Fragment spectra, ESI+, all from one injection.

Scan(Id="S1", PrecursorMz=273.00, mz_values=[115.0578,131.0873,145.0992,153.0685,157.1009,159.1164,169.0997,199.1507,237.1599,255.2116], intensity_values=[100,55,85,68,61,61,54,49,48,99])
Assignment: Likely inorganic or metal-containing ion. This scan alone may not settle the call. (p = 0.78). Retention 13.7 min.

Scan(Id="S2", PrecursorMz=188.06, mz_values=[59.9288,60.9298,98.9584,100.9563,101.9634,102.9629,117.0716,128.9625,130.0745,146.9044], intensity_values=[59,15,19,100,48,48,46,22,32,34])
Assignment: Likely inorganic or metal-containing ion. This scan alone may not settle the call. (p = 0.78). Retention 13.7 min.

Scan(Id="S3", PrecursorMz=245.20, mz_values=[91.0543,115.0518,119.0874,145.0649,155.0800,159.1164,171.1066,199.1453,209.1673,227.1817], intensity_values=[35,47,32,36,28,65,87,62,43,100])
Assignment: Likely inorganic or metal-containing ion. This scan alone may not settle the call. (p = 0.78). Retention 13.7 min.

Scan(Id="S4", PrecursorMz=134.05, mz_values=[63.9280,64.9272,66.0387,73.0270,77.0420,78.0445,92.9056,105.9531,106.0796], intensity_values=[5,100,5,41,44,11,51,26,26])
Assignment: Likely inorganic or metal-containing ion. This scan alone may not settle the call. (p = 0.78). Retention 13.7 min.

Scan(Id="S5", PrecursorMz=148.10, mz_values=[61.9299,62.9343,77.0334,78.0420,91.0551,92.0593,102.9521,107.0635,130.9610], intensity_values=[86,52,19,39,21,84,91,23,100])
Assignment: Likely inorganic or metal-containing ion. (p = 0.80). Retention 13.7 min.

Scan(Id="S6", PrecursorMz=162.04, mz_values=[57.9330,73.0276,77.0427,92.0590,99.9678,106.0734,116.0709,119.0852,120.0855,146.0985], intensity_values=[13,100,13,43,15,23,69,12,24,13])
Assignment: Unknown. Retention 13.7 min.

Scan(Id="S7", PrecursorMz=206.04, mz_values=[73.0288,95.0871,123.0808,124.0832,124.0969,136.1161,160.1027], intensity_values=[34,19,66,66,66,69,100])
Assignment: Not annotated. Retention 13.7 min.

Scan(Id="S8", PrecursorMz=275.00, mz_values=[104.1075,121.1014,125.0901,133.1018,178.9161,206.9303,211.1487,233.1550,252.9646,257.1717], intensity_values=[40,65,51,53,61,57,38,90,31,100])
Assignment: Likely inorganic or metal-containing ion. This scan alone may not settle the call. (p = 0.78). Retention 13.7 min.

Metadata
Species: Mus musculus
Instrument: ABI Sciex 5600 TripleTOF
Preparation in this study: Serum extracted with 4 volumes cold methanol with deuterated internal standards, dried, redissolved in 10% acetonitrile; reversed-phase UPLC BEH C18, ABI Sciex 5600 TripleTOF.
Treatment: none (chow diet)
Genotype: Ahr heterozygous (Ahr+/-)
Material: serum
Sample: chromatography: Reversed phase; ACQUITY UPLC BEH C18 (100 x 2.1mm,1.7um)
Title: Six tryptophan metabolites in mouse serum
